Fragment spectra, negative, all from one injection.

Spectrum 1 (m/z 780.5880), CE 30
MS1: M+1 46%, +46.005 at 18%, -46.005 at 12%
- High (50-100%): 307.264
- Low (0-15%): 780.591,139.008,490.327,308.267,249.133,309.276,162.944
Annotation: Best ion formula, uncertain: C45H83NO7P-. This scan alone may not settle the call. tR 1005 s.
Assigned peaks: m/z 162.944 C3O6P-; m/z 307.264 C20H35O2-; m/z 780.591 C45H83NO7P- precursor

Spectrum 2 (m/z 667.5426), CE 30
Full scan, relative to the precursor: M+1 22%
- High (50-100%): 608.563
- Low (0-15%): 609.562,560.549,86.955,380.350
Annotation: Reads as inorganic or metal-containing ion. tR 1005 s.

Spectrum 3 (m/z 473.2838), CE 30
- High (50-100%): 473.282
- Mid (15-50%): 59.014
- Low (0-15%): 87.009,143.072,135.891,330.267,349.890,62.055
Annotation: Candidate ion formulas, none certain: C27H41N2O3S-, score 0.47. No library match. The spectrum may be mixed. tR 1005 s.

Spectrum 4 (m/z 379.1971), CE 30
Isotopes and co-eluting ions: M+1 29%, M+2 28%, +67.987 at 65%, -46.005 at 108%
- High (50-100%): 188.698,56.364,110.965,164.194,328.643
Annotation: Best ion formula, uncertain: C17H31O9-. This scan alone may not settle the call. Much of the strong signal is not assigned to this ion. tR 1006 s.

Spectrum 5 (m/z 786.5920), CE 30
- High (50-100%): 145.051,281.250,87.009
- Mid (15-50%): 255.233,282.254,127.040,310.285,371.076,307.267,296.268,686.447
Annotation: Best ion formula, uncertain: C44H83NO8P-. The selected precursor is its M+2 isotope peak. The spectrum may be mixed. tR 1006 s.

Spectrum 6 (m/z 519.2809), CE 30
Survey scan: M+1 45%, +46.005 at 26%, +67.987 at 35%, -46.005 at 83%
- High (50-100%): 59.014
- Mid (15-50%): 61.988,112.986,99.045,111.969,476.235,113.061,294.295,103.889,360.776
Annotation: Best ion formula, uncertain: C25H43O11-. This scan alone may not settle the call. Much of the strong signal is not assigned to this ion. tR 1006 s.

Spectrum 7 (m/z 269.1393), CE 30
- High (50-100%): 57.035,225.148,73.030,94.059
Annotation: Best ion formula, uncertain: C14H21O5-. The spectrum may be mixed. tR 1006 s.
Assigned peaks: m/z 57.035 C3H5O-; m/z 73.030 C3H5O2- (loss of C11H16O3)

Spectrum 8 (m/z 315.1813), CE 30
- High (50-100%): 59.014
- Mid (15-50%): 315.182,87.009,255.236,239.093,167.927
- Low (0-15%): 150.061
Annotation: Composition C16H27O6-; not identified further. This scan alone may not settle the call. The spectrum may be mixed. tR 1006 s.
Assigned peaks: m/z 59.014 C2H3O2-; m/z 87.009 C3H3O3-; m/z 315.182 C16H27O6- precursor

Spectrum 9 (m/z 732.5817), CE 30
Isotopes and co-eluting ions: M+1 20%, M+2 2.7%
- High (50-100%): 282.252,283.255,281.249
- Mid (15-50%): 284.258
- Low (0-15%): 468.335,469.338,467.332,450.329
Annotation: Composition C41H81NO7P-; not identified further. Likely class: Glycerophospholipids. The selected precursor is its M+2 isotope peak. tR 1007 s.

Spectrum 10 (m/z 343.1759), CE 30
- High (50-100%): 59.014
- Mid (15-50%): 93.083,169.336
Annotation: Composition C17H27O7-; not identified further. This scan alone may not settle the call. The spectrum may be mixed. tR 1007 s.
Assigned peaks: m/z 59.014 C2H3O2-

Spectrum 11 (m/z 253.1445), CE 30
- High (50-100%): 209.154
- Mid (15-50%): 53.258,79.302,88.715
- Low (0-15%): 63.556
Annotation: Likely formula C14H22O4 ([M-H]-, ion C14H21O4-). This scan alone may not settle the call. The spectrum may be mixed. tR 1007 s.
Assigned peaks: m/z 209.154 C13H21O2- (loss of CO2)
Chance of each structure for C14H22O4 [M-H]-: C=C1C(=O)OC(CCCCCCCC)C1C(=O)O: 0.23; 4-methyl-2-octyl-5-oxo-2H-furan-3-carboxylic acid, CCCCCCCCC1OC(=O)C(C)=C1C(=O)O: 0.03; none of these: 0.74

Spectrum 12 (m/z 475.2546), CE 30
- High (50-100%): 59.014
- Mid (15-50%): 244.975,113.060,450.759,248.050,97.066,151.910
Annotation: Composition C23H39O10-; not identified further. This scan alone may not settle the call. The spectrum may be mixed. tR 1007 s.
Assigned peaks: m/z 59.014 C2H3O2-; m/z 97.066 C6H9O-; m/z 113.060 C6H9O2-

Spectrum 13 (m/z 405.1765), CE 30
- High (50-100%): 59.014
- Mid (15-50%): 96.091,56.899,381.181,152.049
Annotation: Composition C18H29O10-; not identified further. This scan alone may not settle the call. The spectrum may be mixed. tR 1007 s.
Assigned peaks: m/z 59.014 C2H3O2-

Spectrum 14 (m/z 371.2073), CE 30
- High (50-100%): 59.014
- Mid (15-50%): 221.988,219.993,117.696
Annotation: Best ion formula, uncertain: C19H31O7-. The spectrum may be mixed. tR 1007 s.
Assigned peaks: m/z 59.014 C2H3O2-

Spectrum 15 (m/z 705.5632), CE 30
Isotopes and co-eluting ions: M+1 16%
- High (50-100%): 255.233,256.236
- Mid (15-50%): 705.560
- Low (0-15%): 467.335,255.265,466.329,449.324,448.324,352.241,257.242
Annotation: Likely the lipid PE O-34:0 (C39H80NO7P, [M-H]-). The selected precursor is its M+1 isotope peak. tR 1007 s.

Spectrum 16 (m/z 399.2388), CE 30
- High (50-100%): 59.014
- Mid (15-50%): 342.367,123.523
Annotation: Composition C21H35O7-; not identified further. This scan alone may not settle the call. The spectrum may be mixed. tR 1007 s.
Assigned peaks: m/z 59.014 C2H3O2-

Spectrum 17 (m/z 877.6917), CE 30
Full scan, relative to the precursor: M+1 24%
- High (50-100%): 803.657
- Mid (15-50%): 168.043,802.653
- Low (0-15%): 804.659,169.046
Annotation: Best ion formula, uncertain: C48H96N2O9P-. The selected precursor is its M+2 isotope peak. tR 1008 s.

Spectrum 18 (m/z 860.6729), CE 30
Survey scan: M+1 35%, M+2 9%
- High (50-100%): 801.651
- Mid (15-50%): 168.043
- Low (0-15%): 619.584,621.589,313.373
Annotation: Best ion formula, uncertain: C48H92NO11-. The selected precursor is its M+2 isotope peak. tR 1008 s.

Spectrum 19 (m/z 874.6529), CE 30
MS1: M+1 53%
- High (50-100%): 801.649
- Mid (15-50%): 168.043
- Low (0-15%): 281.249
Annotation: Composition C48H93NO10P-; not identified further. tR 1008 s.

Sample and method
Organism or sample type: Caenorhabditis elegans
MS platform: Thermo Orbitrap ID-X Tribrid
Preparation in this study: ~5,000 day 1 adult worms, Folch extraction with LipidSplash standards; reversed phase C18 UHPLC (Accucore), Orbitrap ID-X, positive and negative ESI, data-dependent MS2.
Method: negative mode lipidomics, C18
Genotype: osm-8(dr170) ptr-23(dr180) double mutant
Time: day 1 adult
Material: whole worms (day 1 adults)
Medium: NGM plates with OP50, 51 mM NaCl
Dataset: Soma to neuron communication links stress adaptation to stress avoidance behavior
